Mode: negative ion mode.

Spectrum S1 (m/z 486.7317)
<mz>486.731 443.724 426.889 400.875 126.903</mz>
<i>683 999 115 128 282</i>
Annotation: Likely inorganic or metal-containing ion. Elutes at 362 s.

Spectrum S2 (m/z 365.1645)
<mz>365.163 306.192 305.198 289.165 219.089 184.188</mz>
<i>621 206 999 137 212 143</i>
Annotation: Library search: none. Tentative formulas, best first: C16H29O7S-, score 0.19. Elutes at 483 s.

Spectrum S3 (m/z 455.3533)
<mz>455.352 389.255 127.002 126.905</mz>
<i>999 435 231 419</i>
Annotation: Tentative composition C30H47O3-. Some main peaks are unassigned, so the spectrum may be mixed. Elutes at 541 s.

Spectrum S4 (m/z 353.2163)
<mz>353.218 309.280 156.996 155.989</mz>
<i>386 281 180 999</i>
<ion>"precursor" "" "C6H5O3S-" "C6H4O3S-•"</ion>
Annotation: Tentative composition C20H33O3S-. Elutes at 604 s.
Candidates for C20H34O3S [M-H]-, with the chance of each: tetradecan-2-yl benzenesulfonate, CCCCCCCCCCCCC(C)OS(=O)(=O)c1ccccc1 10%; something else 90%

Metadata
Organism: Asparagopsis taxiformis
Instrument: Bruker timsTOF
Preparation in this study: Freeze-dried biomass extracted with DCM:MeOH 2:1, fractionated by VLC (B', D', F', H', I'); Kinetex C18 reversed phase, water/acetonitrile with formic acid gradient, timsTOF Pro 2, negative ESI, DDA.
Time: Fall
Sampling year: 2022
Material: gametophyte thalli
Project: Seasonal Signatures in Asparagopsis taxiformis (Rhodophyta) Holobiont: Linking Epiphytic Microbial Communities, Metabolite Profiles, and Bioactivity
